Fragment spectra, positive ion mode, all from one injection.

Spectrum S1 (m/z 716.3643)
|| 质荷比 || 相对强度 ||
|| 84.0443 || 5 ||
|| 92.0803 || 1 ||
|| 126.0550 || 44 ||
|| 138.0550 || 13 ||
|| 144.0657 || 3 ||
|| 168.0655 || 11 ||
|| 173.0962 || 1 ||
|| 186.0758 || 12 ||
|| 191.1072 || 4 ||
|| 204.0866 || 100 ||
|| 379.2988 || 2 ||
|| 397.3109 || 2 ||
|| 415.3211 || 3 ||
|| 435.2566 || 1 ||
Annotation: Ion formula probably C38H54NO12+. Elutes at 12.1 min.
Annotated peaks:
m/z 84.0443 C4H6NO+
m/z 126.0550 C6H8NO2+
m/z 138.0550 C7H8NO2+
m/z 168.0655 C8H10NO3+
m/z 186.0758 C8H12NO4+
m/z 204.0866 C8H14NO5+

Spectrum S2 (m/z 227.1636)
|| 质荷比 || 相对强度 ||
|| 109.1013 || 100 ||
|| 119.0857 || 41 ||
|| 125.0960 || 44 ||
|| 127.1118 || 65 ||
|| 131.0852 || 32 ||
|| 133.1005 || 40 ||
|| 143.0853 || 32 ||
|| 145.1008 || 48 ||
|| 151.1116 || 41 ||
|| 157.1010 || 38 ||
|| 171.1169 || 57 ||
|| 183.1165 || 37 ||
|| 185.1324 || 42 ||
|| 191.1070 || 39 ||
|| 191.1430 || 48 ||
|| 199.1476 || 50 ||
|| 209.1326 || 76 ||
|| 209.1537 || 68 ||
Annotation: Ion C13H23O3+, likely [M+H]+ of C13H22O3; structure open. Elutes at 12.1 min.
Annotated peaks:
m/z 109.1013 C8H13+ (loss of C5H10O3)
m/z 119.0857 C9H11+ (loss of C4H12O3)
m/z 125.0960 C8H13O+ (loss of C5H10O2)
m/z 127.1118 C8H15O+ (loss of C5H8O2)
m/z 131.0852 C10H11+ (loss of C3H12O3)
m/z 133.1005 C10H13+ (loss of C3H10O3)
m/z 143.0853 C11H11+ (loss of C2H12O3)
m/z 145.1008 C11H13+ (loss of C2H10O3)
m/z 151.1116 C10H15O+ (loss of C3H8O2)
m/z 157.1010 C12H13+ (loss of CH10O3)
m/z 191.1430 C13H19O+ (loss of 2 H2O)
m/z 209.1537 C13H21O2+ (loss of H2O)

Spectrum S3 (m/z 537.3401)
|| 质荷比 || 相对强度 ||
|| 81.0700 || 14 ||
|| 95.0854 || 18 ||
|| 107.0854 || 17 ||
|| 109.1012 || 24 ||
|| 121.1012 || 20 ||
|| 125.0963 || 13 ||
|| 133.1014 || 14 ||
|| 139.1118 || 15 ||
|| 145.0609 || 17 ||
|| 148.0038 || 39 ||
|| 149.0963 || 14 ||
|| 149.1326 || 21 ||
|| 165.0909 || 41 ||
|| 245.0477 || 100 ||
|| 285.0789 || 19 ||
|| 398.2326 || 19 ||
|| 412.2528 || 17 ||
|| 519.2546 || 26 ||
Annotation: Fragments with one fitting formula: 149.1326 C11H17+, 149.0963 C10H13O+, 145.0609 C5H9N2O3+, 139.1118 C9H15O+, 133.1014 C10H13+, 125.0963 C8H13O+, 121.1012 C9H13+, 109.1012 C8H13+, 107.0854 C8H11+, 95.0854 C7H11+, 81.0700 C6H9+. No confident formula. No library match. Elutes at 12.1 min.

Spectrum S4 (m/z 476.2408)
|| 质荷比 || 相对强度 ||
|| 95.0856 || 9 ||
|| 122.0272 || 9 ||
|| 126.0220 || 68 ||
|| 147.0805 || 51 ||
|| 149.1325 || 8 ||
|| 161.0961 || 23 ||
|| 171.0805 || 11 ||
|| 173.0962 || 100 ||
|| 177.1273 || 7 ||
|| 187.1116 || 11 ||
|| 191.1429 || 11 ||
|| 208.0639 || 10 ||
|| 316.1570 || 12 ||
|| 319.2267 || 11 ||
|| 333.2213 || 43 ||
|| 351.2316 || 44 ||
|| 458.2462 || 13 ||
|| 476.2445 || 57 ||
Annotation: Fragments with one fitting formula: 149.1325 C11H17+, 95.0856 C7H11+. No confident formula. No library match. Elutes at 12.1 min.

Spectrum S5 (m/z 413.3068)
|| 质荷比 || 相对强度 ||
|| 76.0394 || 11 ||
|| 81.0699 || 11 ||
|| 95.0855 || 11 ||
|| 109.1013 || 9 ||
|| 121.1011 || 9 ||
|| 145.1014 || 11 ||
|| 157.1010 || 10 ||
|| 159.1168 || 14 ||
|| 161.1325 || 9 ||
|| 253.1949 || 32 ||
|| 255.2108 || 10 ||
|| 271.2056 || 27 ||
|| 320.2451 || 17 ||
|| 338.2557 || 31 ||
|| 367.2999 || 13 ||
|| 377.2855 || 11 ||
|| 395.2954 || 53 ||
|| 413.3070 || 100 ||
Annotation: Ion C27H41O3+, likely [M+H-2H2O]+ of C27H44O5; structure open. Class: Steroids and steroid derivatives. Elutes at 12.1 min.
Annotated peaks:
m/z 81.0699 C6H9+
m/z 95.0855 C7H11+
m/z 109.1013 C8H13+
m/z 121.1011 C9H13+
m/z 145.1014 C11H13+
m/z 157.1010 C12H13+
m/z 159.1168 C12H15+
m/z 161.1325 C12H17+
m/z 253.1949 C19H25+ (loss of C8H16O3)
m/z 255.2108 C19H27+ (loss of C8H14O3)
m/z 271.2056 C19H27O+ (loss of C8H14O2)
m/z 367.2999 C26H39O+ (loss of CH2O2)
m/z 395.2954 C27H39O2+ (loss of H2O)
m/z 413.3070 precursor

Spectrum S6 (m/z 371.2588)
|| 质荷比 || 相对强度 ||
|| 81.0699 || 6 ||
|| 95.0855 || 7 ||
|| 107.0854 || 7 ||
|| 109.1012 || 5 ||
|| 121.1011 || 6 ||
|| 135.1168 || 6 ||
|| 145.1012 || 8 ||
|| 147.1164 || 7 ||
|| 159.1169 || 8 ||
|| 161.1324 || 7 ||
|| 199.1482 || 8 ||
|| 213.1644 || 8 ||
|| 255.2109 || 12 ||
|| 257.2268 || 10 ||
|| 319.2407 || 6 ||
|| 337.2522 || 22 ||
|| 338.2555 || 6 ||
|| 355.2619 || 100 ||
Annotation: Ion formula C24H35O3+; adduct and structure open. Elutes at 12.2 min.

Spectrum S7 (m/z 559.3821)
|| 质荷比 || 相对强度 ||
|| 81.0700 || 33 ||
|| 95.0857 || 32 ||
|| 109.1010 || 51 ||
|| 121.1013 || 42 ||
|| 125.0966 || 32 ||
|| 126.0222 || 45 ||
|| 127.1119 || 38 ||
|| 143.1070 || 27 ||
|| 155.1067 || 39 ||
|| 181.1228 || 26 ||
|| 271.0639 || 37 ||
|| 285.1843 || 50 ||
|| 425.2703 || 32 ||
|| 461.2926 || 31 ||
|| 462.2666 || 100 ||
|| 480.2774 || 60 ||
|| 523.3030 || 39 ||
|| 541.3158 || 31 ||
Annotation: Fragments with one fitting formula: 155.1067 C9H15O2+, 143.1070 C8H15O2+, 127.1119 C8H15O+, 125.0966 C8H13O+, 121.1013 C9H13+, 109.1010 C8H13+, 95.0857 C7H11+, 81.0700 C6H9+. No confident formula. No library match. Elutes at 12.2 min.

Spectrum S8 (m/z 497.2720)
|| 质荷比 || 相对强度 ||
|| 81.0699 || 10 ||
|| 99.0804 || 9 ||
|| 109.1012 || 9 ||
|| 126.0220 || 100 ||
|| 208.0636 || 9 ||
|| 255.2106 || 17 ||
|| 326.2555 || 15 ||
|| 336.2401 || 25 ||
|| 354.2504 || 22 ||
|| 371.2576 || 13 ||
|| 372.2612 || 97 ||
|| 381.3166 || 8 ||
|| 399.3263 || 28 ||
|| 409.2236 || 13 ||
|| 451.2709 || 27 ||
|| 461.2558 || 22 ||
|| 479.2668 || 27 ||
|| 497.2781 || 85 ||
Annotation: Fragments with one fitting formula: 109.1012 C8H13+, 99.0804 C6H11O+, 81.0699 C6H9+. No confident formula. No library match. Elutes at 12.2 min.

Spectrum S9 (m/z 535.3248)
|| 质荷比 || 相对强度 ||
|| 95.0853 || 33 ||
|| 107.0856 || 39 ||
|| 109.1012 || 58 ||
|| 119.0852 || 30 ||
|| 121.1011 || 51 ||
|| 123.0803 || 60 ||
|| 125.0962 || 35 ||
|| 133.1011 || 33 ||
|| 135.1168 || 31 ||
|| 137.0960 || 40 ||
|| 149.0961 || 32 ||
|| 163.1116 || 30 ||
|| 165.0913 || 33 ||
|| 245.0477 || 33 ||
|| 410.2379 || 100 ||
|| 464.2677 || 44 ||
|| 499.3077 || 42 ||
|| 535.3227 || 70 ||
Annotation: Fragments with one fitting formula: 165.0913 C10H13O2+, 163.1116 C11H15O+, 149.0961 C10H13O+, 137.0960 C9H13O+, 135.1168 C10H15+, 133.1011 C10H13+, 125.0962 C8H13O+, 123.0803 C8H11O+, 121.1011 C9H13+, 119.0852 C9H11+, 109.1012 C8H13+, 107.0856 C8H11+, 95.0853 C7H11+. No confident formula. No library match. Elutes at 12.2 min.

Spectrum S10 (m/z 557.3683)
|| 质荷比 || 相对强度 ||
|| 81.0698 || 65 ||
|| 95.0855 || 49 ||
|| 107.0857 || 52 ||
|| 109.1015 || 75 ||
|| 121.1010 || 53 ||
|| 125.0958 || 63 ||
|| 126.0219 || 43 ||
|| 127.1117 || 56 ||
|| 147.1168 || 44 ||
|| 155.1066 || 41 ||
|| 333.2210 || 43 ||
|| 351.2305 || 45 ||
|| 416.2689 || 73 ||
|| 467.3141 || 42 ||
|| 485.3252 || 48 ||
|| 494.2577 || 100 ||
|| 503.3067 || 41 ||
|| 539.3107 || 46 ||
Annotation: Fragments with one fitting formula: 155.1066 C9H15O2+, 147.1168 C11H15+, 127.1117 C8H15O+, 125.0958 C8H13O+, 121.1010 C9H13+, 109.1015 C8H13+, 107.0857 C8H11+, 95.0855 C7H11+, 81.0698 C6H9+. No confident formula. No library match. Elutes at 12.2 min.

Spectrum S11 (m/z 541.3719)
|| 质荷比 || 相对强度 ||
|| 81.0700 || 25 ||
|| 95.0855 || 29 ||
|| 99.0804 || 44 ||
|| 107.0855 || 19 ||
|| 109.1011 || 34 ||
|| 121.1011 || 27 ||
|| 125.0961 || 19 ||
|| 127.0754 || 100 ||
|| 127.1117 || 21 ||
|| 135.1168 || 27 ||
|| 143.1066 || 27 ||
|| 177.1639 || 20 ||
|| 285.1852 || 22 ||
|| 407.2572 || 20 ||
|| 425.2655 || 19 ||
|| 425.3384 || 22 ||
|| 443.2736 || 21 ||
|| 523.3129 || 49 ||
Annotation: Fragments with one fitting formula: 143.1066 C8H15O2+, 135.1168 C10H15+, 127.1117 C8H15O+, 127.0754 C7H11O2+, 125.0961 C8H13O+, 121.1011 C9H13+, 109.1011 C8H13+, 107.0855 C8H11+, 99.0804 C6H11O+, 95.0855 C7H11+, 81.0700 C6H9+. No confident formula. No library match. Elutes at 12.2 min.

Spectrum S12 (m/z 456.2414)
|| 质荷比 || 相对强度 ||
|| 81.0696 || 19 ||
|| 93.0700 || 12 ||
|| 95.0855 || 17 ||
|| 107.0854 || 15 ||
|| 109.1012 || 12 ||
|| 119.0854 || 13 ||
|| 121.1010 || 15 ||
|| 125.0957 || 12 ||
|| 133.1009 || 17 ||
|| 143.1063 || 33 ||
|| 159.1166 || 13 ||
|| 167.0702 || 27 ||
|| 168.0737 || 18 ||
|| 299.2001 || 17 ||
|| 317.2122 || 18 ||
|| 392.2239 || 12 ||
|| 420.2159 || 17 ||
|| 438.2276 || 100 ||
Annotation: Fragments with one fitting formula: 159.1166 C12H15+, 143.1063 C8H15O2+, 133.1009 C10H13+, 125.0957 C8H13O+, 121.1010 C9H13+, 119.0854 C9H11+, 109.1012 C8H13+, 107.0854 C8H11+, 95.0855 C7H11+, 93.0700 C7H9+, 81.0696 C6H9+. No confident formula. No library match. Elutes at 12.2 min.

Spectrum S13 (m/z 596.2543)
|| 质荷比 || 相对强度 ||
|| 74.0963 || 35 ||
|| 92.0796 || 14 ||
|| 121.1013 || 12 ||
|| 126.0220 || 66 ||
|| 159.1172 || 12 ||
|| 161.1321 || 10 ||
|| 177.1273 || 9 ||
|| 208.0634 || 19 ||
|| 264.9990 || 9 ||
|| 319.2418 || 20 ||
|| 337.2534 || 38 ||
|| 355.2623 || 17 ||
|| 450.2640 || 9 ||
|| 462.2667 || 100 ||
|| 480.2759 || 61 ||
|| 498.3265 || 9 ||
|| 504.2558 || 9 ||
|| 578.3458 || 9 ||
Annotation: Ion C26H46NO10S2+, likely [M+H]+ of C26H45NO10S2; structure open. Class: Steroids and steroid derivatives. Elutes at 12.3 min.
Annotated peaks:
m/z 74.0963 C4H12N+
m/z 121.1013 C9H13+
m/z 126.0220 C2H8NO3S+
m/z 159.1172 C12H15+
m/z 161.1321 C12H17+
m/z 177.1273 C12H17O+
m/z 208.0634 C7H14NO4S+
m/z 264.9990 C12H9O3S2+
m/z 319.2418 C24H31+
m/z 337.2534 C24H33O+
m/z 355.2623 C24H35O2+
Possible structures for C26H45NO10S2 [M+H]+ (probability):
CC(CCC(=O)NCCS(=O)(=O)O)C1CCC2C3C(OS(=O)(=O)O)C(O)C4CC(O)CCC4(C)C3CCC12C (13%)
none of these (87%)

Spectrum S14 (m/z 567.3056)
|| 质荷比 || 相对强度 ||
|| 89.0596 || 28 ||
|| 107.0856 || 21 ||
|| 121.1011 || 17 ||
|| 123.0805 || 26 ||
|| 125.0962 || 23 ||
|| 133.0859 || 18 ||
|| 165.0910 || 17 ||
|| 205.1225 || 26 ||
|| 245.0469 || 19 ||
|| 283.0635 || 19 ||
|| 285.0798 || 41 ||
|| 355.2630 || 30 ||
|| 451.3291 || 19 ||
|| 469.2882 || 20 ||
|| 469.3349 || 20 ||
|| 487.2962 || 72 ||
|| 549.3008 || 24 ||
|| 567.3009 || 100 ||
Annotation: Fragments with one fitting formula: 133.0859 C6H13O3+, 125.0962 C8H13O+, 123.0805 C8H11O+, 121.1011 C9H13+, 107.0856 C8H11+, 89.0596 C4H9O2+. No confident formula. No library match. Elutes at 12.3 min.

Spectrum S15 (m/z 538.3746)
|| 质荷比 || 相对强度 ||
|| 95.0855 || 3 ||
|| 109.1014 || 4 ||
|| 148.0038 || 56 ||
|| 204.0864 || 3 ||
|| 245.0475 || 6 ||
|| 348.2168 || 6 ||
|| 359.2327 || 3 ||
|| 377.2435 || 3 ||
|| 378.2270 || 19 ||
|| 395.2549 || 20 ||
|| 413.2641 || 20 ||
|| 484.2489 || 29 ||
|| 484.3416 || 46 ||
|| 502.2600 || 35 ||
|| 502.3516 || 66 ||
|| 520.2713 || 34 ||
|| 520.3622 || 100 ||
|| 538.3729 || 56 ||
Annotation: Ion formula probably C30H52NO7+. Elutes at 12.3 min.
Annotated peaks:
m/z 348.2168 C20H30NO4+ (loss of C10H22O3)
m/z 378.2270 C21H32NO5+ (loss of C9H20O2)
m/z 484.3416 C30H46NO4+ (loss of 3 H2O)
m/z 502.3516 C30H48NO5+ (loss of 2 H2O)
m/z 520.3622 C30H50NO6+ (loss of H2O)
m/z 538.3729 precursor

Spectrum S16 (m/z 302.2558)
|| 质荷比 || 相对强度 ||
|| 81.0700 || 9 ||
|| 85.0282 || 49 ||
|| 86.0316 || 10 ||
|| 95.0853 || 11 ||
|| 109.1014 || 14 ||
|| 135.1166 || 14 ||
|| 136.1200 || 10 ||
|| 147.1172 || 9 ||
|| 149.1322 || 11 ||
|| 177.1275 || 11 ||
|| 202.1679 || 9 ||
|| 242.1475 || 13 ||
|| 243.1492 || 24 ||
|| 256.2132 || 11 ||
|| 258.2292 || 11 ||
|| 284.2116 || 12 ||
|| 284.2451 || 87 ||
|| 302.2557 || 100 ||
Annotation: Mass differences fit H2O to 284.2451, C2H6O to 256.2132. Fragments with one fitting formula: 149.1322 C11H17+, 135.1166 C10H15+, 109.1014 C8H13+, 95.0853 C7H11+, 85.0282 C4H5O2+, 81.0700 C6H9+. No confident formula. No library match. Elutes at 12.3 min.

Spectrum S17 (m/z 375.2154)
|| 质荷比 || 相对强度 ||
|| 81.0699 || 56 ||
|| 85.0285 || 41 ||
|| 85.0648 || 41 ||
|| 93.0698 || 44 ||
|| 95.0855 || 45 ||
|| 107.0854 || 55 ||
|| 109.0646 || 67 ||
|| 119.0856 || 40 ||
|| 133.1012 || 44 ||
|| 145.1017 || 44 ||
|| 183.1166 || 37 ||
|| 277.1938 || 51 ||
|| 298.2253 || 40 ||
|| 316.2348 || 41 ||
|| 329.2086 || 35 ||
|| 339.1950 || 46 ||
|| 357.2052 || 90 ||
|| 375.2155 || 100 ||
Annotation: Ion formula probably C22H31O5+. Elutes at 12.3 min.
Annotated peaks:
m/z 81.0699 C6H9+
m/z 85.0285 C4H5O2+
m/z 85.0648 C5H9O+
m/z 93.0698 C7H9+
m/z 95.0855 C7H11+
m/z 107.0854 C8H11+
m/z 109.0646 C7H9O+
m/z 119.0856 C9H11+
m/z 133.1012 C10H13+
m/z 145.1017 C11H13+
m/z 183.1166 C14H15+ (loss of C8H16O5)
m/z 339.1950 C22H27O3+ (loss of 2 H2O)
m/z 357.2052 C22H29O4+ (loss of H2O)
m/z 375.2155 precursor

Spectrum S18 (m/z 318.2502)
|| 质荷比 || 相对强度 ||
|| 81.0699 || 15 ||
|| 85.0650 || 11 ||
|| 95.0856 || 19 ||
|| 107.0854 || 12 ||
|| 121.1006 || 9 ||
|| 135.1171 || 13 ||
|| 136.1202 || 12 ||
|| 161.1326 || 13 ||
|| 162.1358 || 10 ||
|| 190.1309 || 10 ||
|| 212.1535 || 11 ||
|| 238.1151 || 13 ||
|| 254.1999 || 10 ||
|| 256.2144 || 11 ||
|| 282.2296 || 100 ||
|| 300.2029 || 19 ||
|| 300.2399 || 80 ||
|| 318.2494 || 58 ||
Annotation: Mass differences fit H2O to 300.2399, 2 H2O to 282.2296. Fragments with one fitting formula: 135.1171 C10H15+, 121.1006 C9H13+, 107.0854 C8H11+, 95.0856 C7H11+, 85.0650 C5H9O+, 81.0699 C6H9+. No confident formula. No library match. Elutes at 12.4 min.

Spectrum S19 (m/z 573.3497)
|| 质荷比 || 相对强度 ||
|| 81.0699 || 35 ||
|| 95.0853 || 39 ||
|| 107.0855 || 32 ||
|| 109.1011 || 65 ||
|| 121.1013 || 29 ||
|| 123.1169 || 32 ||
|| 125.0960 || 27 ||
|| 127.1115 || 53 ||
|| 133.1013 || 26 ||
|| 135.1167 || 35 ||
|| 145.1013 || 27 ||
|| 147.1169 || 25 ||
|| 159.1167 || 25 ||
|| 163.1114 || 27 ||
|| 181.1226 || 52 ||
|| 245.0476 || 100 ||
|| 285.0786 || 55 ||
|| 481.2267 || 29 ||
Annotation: Fragments with one fitting formula: 163.1114 C11H15O+, 159.1167 C12H15+, 147.1169 C11H15+, 145.1013 C11H13+, 135.1167 C10H15+, 133.1013 C10H13+, 127.1115 C8H15O+, 125.0960 C8H13O+, 123.1169 C9H15+, 121.1013 C9H13+, 109.1011 C8H13+, 107.0855 C8H11+, 95.0853 C7H11+, 81.0699 C6H9+. No confident formula. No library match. Elutes at 12.4 min.

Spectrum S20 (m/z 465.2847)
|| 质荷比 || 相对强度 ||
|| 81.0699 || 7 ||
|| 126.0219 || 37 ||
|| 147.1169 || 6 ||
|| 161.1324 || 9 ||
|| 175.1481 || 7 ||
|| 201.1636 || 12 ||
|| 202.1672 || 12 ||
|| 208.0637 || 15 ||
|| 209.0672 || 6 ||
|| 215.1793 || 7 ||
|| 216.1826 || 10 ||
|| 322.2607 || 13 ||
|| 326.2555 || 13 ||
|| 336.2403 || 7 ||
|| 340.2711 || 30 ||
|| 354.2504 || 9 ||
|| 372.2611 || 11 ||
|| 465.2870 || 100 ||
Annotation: Fragments with one fitting formula: 161.1324 C12H17+, 147.1169 C11H15+, 81.0699 C6H9+. No confident formula. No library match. Elutes at 12.4 min.

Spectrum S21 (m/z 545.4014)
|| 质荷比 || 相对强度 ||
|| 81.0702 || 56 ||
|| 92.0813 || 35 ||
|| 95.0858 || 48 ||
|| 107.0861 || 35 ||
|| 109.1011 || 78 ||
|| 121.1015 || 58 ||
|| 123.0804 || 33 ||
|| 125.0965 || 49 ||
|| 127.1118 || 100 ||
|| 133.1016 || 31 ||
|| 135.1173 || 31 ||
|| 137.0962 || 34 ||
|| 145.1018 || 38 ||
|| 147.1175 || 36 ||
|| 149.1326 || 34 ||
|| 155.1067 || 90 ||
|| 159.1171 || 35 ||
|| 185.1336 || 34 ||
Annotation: Fragments with one fitting formula: 159.1171 C12H15+, 155.1067 C9H15O2+, 149.1326 C11H17+, 137.0962 C9H13O+, 135.1173 C10H15+, 133.1016 C10H13+, 127.1118 C8H15O+, 125.0965 C8H13O+, 123.0804 C8H11O+, 121.1015 C9H13+, 109.1011 C8H13+, 107.0861 C8H11+, 95.0858 C7H11+, 81.0702 C6H9+. No confident formula. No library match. Elutes at 12.5 min.

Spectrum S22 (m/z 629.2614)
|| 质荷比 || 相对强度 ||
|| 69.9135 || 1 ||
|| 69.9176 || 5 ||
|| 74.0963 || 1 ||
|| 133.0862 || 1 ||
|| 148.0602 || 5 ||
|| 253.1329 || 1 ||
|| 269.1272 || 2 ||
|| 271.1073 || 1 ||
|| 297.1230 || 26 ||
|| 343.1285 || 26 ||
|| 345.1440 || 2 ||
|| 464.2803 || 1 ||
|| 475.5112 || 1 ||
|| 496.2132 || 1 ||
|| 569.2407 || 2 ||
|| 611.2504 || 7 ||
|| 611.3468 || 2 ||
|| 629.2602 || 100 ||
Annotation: Mass differences fit H2O to 611.2504. Formula candidates: C31H38FN4O9+ (score 0.64, explains 80%); C37H38N2NaO6+ (score 0.25, explains 73%). If right, neutral C31H37FN4O9, [M+H]+. Under C31H38FN4O9+: fragment formulas: 611.2504 C31H36FN4O8+, 569.2407 C29H34FN4O7+, 345.1440 C18H21N2O5+, 343.1285 C18H19N2O5+, 297.1230 C17H17N2O3+, 271.1073 C15H15N2O3+, 148.0602 C5H10NO4+. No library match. Elutes at 12.5 min.

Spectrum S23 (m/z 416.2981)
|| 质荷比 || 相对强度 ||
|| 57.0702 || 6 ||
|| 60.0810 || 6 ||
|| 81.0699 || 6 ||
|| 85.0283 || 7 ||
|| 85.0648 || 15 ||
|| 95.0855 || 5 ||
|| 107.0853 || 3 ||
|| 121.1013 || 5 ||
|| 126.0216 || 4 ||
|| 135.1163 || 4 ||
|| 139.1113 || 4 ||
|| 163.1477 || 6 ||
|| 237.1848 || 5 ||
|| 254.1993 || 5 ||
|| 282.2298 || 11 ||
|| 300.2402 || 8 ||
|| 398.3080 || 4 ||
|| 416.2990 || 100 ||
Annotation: Fragments with one fitting formula: 163.1477 C12H19+, 139.1113 C9H15O+, 135.1163 C10H15+, 121.1013 C9H13+, 107.0853 C8H11+, 95.0855 C7H11+, 85.0648 C5H9O+, 85.0283 C4H5O2+, 81.0699 C6H9+, 60.0810 C3H10N+, 57.0702 C4H9+. No confident formula. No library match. Elutes at 12.5 min.

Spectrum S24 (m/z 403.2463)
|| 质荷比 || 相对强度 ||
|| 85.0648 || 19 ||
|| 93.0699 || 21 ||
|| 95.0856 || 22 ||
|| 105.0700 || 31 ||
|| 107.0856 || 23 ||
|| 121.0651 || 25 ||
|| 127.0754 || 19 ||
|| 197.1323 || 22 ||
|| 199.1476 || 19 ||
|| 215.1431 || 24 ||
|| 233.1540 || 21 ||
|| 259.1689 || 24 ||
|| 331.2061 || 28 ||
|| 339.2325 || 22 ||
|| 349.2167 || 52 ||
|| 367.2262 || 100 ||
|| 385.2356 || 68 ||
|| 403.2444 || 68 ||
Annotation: Mass differences fit H2O to 385.2356, 2 H2O to 367.2262. Fragments with one fitting formula: 127.0754 C7H11O2+, 121.0651 C8H9O+, 107.0856 C8H11+, 105.0700 C8H9+, 95.0856 C7H11+, 93.0699 C7H9+, 85.0648 C5H9O+. No confident formula. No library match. Elutes at 12.5 min.

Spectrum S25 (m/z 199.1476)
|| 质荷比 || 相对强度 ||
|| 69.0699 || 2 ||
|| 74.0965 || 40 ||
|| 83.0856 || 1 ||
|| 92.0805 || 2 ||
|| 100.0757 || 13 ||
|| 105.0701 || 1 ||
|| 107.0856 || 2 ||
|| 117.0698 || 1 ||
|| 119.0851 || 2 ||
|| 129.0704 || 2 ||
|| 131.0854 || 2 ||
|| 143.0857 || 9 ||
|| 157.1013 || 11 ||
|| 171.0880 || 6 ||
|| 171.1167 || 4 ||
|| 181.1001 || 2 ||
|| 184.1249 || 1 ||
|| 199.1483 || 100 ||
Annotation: Ion formula C15H19+; adduct and structure open. Elutes at 12.5 min.

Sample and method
Organism or sample type: Homo sapiens
Preparation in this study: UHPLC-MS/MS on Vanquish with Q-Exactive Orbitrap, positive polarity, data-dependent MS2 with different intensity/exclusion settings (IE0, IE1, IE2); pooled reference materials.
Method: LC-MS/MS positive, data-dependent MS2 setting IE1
Material: meconium
Title: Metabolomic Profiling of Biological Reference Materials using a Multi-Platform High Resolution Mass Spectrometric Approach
